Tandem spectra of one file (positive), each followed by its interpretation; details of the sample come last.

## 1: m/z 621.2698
446.217 <0.01>; 447.211 <0.01>; 473.220 <0.01>; 474.204 <0.01>; 487.208 <0.01>; 506.226 <0.01> <C28H32N3O6+>; 533.251 <0.03> <C33H33N4O3+ loss of C3H4O3>; 534.258 <0.01>; 561.247 <0.21> <C34H33N4O4+ loss of C2H4O2>; 562.254 <0.05>; 563.258 <0.02>; 565.354 <0.01>; 589.237 <0.01>; 593.273 <0.09> <C35H37N4O5+ loss of CO>; 594.275 <0.02>; 595.276 <0.01>; 621.270 <1.00> <C36H37N4O6+ precursor>
Call: C36H37N4O6+; most likely C36H36N4O6 as [M+H]+. No structure assigned. Likely class: Tetrapyrroles and derivatives. Estimated probability 0.78. RT 2205 s.

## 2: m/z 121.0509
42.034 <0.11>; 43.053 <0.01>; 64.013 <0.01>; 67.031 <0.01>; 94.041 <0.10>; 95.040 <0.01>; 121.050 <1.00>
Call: C5H5N4+; most likely C5H4N4 as [M+H]+. No structure assigned. RT 2221 s.

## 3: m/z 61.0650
40.140 <0.04>; 40.495 <0.69>; 40.537 <0.04>; 40.552 <0.04>; 41.038 <0.09>; 42.489 <0.15>; 42.506 <0.07>; 43.054 <1.00> <C3H7+ loss of H2O>; 43.099 <0.04>; 43.113 <0.04>; 58.048 <0.07>
Call: The ion is C3H9O+. Estimated probability 0.92. RT 1043 s.
Candidates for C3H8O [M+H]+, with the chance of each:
- 30% Methoxyethane, CCOC
- 8% propan-2-ol, CC(C)O
- 3% 1-propanol, CCCO
- 59% something else

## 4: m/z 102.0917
41.039 <0.19> <C3H5+ loss of C2H7NO>; 42.035 <0.49> <C2H4N+ loss of C3H8O>; 43.055 <1.00> <C3H7+ loss of C2H5NO>; 44.057 <0.05>; 61.008 <0.05>; 61.038 <0.03>; 64.016 <0.12>
Call: Ion formula probably C5H12NO+. Estimated probability 0.87. RT 1756 s.

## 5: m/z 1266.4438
71.048 <0.03>; 85.027 <0.06> <C4H5O2+>; 129.053 <0.11> <C6H9O3+>; 163.039 <1.00> <C9H7O3+>; 163.150 <0.04>; 164.043 <0.09>; 309.092 <0.07>; 325.091 <0.67> <C15H17O8+>; 326.096 <0.11>
Call: Ion formula probably C58H76NO30+. This ion alone may not settle the call. Estimated probability 0.90. RT 1339 s.

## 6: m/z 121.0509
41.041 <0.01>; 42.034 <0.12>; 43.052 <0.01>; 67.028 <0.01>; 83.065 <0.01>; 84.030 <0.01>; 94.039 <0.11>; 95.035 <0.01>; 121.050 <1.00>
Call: C5H5N4+; most likely C5H4N4 as [M+H]+. No structure assigned. RT 2129 s.

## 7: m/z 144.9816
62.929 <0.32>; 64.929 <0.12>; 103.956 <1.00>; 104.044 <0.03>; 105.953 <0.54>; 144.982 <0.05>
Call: Likely inorganic or metal-containing ion. Estimated probability 0.80. RT 2082 s.

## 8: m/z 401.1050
87.043 <0.04> <C4H7O2+>; 107.046 <0.02>; 110.055 <0.02>; 121.043 <0.02>; 133.046 <0.02>; 165.048 <0.03>; 179.036 <0.03>; 227.047 <0.02>; 297.106 <0.04>; 315.100 <0.17>; 316.101 <0.05>; 339.089 <0.02>; 357.114 <0.57> <C14H22NaO9+ loss of CO2>; 358.116 <0.14>; 401.104 <1.00> <C15H22NaO11+ precursor>
Call: Ion formula probably C15H22NaO11+. Estimated probability 0.66. RT 1209 s.

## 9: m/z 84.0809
41.039 <0.11> <C3H5+ loss of C2H5N>; 42.035 <1.00> <C2H4N+ loss of C3H6>; 43.049 <0.34>; 47.050 <0.06>
Call: C5H10N+; most likely C5H9N as [M+H]+. No structure assigned. Likely class: Organonitrogen compounds. Estimated probability 0.84. RT 1739 s.
Candidates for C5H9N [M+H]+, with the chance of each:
- 15% Isovaleronitrile, CC(C)CC#N
- 85% something else

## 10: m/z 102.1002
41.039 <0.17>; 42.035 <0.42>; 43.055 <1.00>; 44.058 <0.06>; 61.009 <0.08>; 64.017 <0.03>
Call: No formula scored well. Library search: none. RT 1058 s.

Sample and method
Species: Fraxinus excelsior
Acquired on: 6520 Q-TOF LC/MS (Agilent)
Run details: genotype: tree genotype I; health: high susceptibility to ash dieback; material: leaf; extract: 80% methanol
Title: MetaboLights MTBLS372 - GNPS Metabolomic profiling of Fraxinus excelsior genotypes tolerant or susceptible to ash dieback disease reveals changes in iridoid glycosides
Keywords: Fraxinus excelsior
